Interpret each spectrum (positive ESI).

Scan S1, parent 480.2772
134.0271 100 C4H8NO2S+
86.0599 12 C4H8NO+
143.0851 12 C11H11+
119.0847 11 C9H11+
136.0422 10 C4H10NO2S+
159.1175 10 C12H15+
129.0690 10 C10H9+
131.0852 10 C10H11+
121.1014 9 C9H13+
171.1164 8 C13H15+
147.1163 8 C11H15+
93.0697 7 C7H9+
117.0691 7 C9H9+
180.1374 6 C11H18NO+
Assignment: Tentative composition C26H42NO5S+. Eluted at 14.8 min.

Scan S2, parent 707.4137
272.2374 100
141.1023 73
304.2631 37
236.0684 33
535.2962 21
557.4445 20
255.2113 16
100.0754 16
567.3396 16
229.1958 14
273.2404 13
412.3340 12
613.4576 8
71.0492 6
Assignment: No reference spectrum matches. No formula scored well. Small ions: 141.1023 C7H13N2O+, 100.0754 C5H10NO+, 71.0492 C4H7O+. Eluted at 14.6 min.

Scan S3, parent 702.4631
131.0703 100 C6H11O3+
59.0490 52 C3H7O+
103.0752 14 C5H11O2+
117.0908 9 C6H13O2+
184.0738 6
304.0643 6
552.9238 3
645.3192 3
665.4241 3
645.6420 3
579.0869 3
157.1016 3
99.1264 2
Assignment: Ion C33H68NO14+, likely [M+NH4]+ of C33H64O14; structure open. Class: Carboxylic acids and derivatives. Eluted at 16.5 min.

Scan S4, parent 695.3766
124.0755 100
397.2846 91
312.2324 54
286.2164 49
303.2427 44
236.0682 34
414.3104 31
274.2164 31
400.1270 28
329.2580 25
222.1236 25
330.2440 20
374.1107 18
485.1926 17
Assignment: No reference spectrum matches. No formula scored well. Small ions: 124.0755 C7H10NO+. Eluted at 17.2 min.

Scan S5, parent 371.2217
371.2192 100 precursor
211.0753 14 C14H11O2+
276.9696 3
355.8853 3
289.9951 3
274.9700 2
291.9926 2
180.1137 2 C11H16O2+•
360.0006 2
157.1017 2 C12H13+
225.1281 2 C16H17O+
259.1691 2 C17H23O2+
158.0963 1
186.0760 1
Assignment: Tentative composition C23H31O4+. Eluted at 16.7 min.

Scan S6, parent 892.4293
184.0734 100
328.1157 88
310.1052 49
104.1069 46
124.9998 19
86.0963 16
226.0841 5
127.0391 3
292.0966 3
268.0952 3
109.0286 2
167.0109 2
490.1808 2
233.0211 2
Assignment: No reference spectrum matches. No formula scored well. Small ions: 104.1069 C5H14NO+, 86.0963 C5H12N+. Eluted at 16.0 min.

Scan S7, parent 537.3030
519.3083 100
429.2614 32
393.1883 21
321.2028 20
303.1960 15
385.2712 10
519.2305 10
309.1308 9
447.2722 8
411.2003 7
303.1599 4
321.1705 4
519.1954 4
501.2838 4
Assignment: Composition C27H46NaO9+; not identified further. A better scan would help confirm this. Eluted at 16.4 min.

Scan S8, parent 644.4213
131.0703 100 C6H11O3+
59.0490 54 C3H7O+
103.0750 16 C5H11O2+
117.0907 13 C6H13O2+
184.0731 4
104.1074 4
99.0800 3
576.2687 3
115.0751 3
464.8900 2
564.2260 2
631.5435 2
175.1335 2
Assignment: Ion C30H62NO13+, likely [M+NH4]+ of C30H58O13; structure open. Eluted at 15.5 min.

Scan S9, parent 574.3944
104.1069 100 C5H14NO+
132.1019 37 C6H14NO2+
472.3785 6
86.0963 5 C5H12N+
105.1101 5
178.1076 3
73.0283 3
60.0806 2
Assignment: Tentative composition C30H56NO9+. A better scan would help confirm this. Eluted at 18.0 min.

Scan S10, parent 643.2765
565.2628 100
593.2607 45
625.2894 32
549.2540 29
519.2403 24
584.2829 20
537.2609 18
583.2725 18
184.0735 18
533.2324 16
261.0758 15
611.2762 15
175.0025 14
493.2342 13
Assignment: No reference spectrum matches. No formula scored well. Eluted at 16.9 min.

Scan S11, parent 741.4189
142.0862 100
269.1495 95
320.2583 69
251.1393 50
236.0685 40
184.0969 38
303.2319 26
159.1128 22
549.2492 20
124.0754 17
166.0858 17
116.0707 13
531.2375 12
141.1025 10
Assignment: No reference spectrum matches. No formula scored well. Small ions: 159.1128 C7H15N2O2+, 142.0862 C7H12NO2+, 141.1025 C7H13N2O+, 124.0754 C7H10NO+, 116.0707 C5H10NO2+. Eluted at 14.8 min.

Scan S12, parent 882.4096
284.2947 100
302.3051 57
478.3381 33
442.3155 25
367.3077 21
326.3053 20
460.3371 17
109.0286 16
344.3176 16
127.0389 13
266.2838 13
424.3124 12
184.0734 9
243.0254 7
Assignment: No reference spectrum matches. No formula scored well. Small ions: 127.0389 C6H7O3+, 109.0286 C6H5O2+. Eluted at 15.8 min.

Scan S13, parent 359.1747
253.0970 100 C15H13N2O2+
359.1751 80 precursor
268.1205 12 C16H16N2O2+•
254.1003 9
327.1491 8 C22H19N2O+ (CH4O lost)
235.0864 7 C15H11N2O+
249.1022 6 C16H13N2O+
267.1125 3
236.0939 3
91.0554 3
Assignment: Ion C23H23N2O2+, likely [M+H]+ of C23H22N2O2; structure open. Eluted at 17.2 min.

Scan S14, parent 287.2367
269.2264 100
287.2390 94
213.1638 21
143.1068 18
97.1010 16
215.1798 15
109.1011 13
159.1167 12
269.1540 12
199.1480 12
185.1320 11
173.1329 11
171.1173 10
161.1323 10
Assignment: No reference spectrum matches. Formula candidates: C20H31O+ (score 0.96, explains 78%). If C20H31O+: fragments: 269.2264 C20H29+, 215.1798 C16H23+, 213.1638 C16H21+, 199.1480 C15H19+, 185.1320 C14H17+, 173.1329 C13H17+, 171.1173 C13H15+, 161.1323 C12H17+, 159.1167 C12H15+, 109.1011 C8H13+, 97.1010 C7H13+. Losses from the precursor: H2O to 269.2264. Eluted at 14.5 min.

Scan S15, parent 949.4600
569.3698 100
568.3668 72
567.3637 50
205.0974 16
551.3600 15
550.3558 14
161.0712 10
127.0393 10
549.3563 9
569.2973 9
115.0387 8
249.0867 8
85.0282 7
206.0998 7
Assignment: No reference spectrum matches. No formula scored well. Small ions: 127.0393 C6H7O3+, 115.0387 C5H7O3+, 85.0282 C4H5O2+. Eluted at 14.5 min.

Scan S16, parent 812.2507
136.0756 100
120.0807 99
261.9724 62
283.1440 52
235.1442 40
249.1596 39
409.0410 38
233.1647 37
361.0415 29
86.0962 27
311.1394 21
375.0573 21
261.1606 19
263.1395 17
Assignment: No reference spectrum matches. No formula scored well. Small ions: 136.0756 C8H10NO+, 120.0807 C8H10N+, 86.0962 C5H12N+. Eluted at 16.7 min.

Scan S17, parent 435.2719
435.2717 100 precursor
333.1673 16 C17H26NaO5+
127.0366 9 C4H8NaO3+
155.0679 7 C6H12NaO3+
171.0627 6 C6H12NaO4+
129.0527 2 C4H10NaO3+
232.0924 2
362.2110 2
293.1381 2
215.0904 1 C10H15O5+
363.2210 1
348.1970 1
394.2024 1
133.1016 1 C10H13+
Assignment: Tentative composition C23H40NaO6+. Eluted at 15.9 min.

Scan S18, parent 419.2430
159.0443 100 C10H7O2+
287.1647 26 C18H23O3+
219.1017 24 C13H15O3+
201.0914 23 C13H13O2+
247.0969 21 C14H15O4+
173.0965 11 C12H13O+
105.0335 9 C7H5O+
419.2472 6 precursor
69.0699 4 C5H9+
131.0493 4
299.1879 2
Assignment: Tentative composition C24H35O6+. Eluted at 16.0 min.

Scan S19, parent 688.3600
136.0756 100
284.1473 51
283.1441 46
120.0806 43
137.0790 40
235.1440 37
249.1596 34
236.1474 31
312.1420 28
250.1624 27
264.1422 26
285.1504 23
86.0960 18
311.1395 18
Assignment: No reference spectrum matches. No formula scored well. Small ions: 136.0756 C8H10NO+, 120.0806 C8H10N+, 86.0960 C5H12N+. Eluted at 15.1 min.

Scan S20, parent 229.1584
229.1585 100 precursor
151.0387 3
130.1588 2
211.1112 1
201.1276 1 C14H17O+ (C2H4 lost)
187.1115 1 C13H15O+ (C3H6 lost)
105.0335 1 C7H5O+
187.1479 1 C14H19+ (C2H2O lost)
173.0963 1 C12H13O+ (C4H8 lost)
173.1323 1 C13H17+ (C3H4O lost)
183.1164 1 C14H15+ (C2H6O lost)
145.1007 1 C11H13+ (C5H8O lost)
211.1479 1 C16H19+ (H2O lost)
159.1163 1 C12H15+ (C4H6O lost)
Assignment: Composition C16H21O+; not identified further. Eluted at 17.9 min.

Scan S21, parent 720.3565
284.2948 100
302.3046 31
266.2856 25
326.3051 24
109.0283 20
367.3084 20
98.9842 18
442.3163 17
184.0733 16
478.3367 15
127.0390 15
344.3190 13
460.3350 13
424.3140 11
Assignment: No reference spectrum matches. No formula scored well. Small ions: 127.0390 C6H7O3+, 109.0283 C6H5O2+. Eluted at 16.1 min.

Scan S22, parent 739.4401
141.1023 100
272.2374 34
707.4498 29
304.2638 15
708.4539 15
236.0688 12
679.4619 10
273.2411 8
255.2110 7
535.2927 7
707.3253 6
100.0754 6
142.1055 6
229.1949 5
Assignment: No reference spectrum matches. No formula scored well. Small ions: 141.1023 C7H13N2O+, 100.0754 C5H10NO+. Eluted at 13.9 min.

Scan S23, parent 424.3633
195.1227 100 C8H19O5+
133.0860 48
89.0595 39
111.1167 14 C8H15+
151.0962 10 C6H15O4+
104.1070 9
97.1012 8 C7H13+
177.1118 7
107.0702 7 C4H11O3+
184.0730 5
136.0612 5
140.0376 5
83.0851 5 C6H11+
69.0696 4 C5H9+
Assignment: Ion C22H50NO6+, likely [M+NH4]+ of C22H46O6; structure open. Eluted at 14.0 min.
Ranked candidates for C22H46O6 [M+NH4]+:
CCCCCCCCCCCCC(O)COCCOCCOCCOCCO, p=0.30
OCCCCCCCCCCCCCCOCCOCCOCCOCCO (in silico), p=0.04
none of these, p=0.66

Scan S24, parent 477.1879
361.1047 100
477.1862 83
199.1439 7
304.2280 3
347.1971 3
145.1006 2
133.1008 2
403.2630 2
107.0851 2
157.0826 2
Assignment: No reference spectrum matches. No formula scored well. Eluted at 16.0 min.

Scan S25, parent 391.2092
391.2088 100 precursor
149.0234 39 C8H5O3+
207.0999 13 C10H16NaO3+
384.0037 7
69.0698 5 C5H9+
333.0985 5
321.1320 5
81.0697 5 C6H9+
197.0961 4 C14H13O+
161.1316 4 C12H17+
171.1160 4 C13H15+
119.0854 4 C9H11+
159.0450 3
Assignment: Tentative composition C20H32NaO6+. Eluted at 15.0 min.

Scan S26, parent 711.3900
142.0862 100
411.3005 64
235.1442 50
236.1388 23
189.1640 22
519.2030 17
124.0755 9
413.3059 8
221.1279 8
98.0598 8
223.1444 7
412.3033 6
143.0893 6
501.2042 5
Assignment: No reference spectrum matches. No formula scored well. Small ions: 142.0862 C7H12NO2+, 124.0755 C7H10NO+, 98.0598 C5H8NO+. Eluted at 14.9 min.

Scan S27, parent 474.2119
252.0141 100 C10H6NO7+
123.1168 32 C9H15+
95.0857 30 C7H11+
121.1008 26 C9H13+
81.0697 25 C6H9+
137.1324 25 C10H17+
109.1013 23 C8H13+
236.1494 23 C10H22NO5+
191.1795 20 C14H23+
178.0492 19 C9H8NO3+
135.1168 18 C10H15+
107.0854 16 C8H11+
149.1325 16 C11H17+
366.2113 16
Assignment: Ion C25H32NO8+, likely [M+H]+ of C25H31NO8; structure open. Class: Naphthopyrans. Eluted at 16.2 min.

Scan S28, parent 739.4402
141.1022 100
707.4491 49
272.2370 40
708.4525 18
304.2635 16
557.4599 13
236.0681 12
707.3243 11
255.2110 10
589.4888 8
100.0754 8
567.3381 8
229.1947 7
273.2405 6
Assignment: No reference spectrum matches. No formula scored well. Small ions: 141.1022 C7H13N2O+, 100.0754 C5H10NO+. Eluted at 15.3 min.

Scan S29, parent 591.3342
519.3135 100 C24H48NaO10+ (C3H4O2 lost)
447.2925 51 C21H44NaO8+
591.3340 24 precursor
519.2493 7
519.2163 6
520.3159 2
Assignment: Tentative composition C27H52NaO12+. Eluted at 14.2 min.

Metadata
Source given for the study: environmental samples
Acquired on: Q Exactive
Study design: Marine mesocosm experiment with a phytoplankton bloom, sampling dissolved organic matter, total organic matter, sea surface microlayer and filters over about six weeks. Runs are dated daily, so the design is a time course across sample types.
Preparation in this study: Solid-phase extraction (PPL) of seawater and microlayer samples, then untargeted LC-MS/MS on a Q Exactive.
Setting: seaspray mesocosm
Material: total organic matter
Extract: solid-phase extraction (PPL)
Study: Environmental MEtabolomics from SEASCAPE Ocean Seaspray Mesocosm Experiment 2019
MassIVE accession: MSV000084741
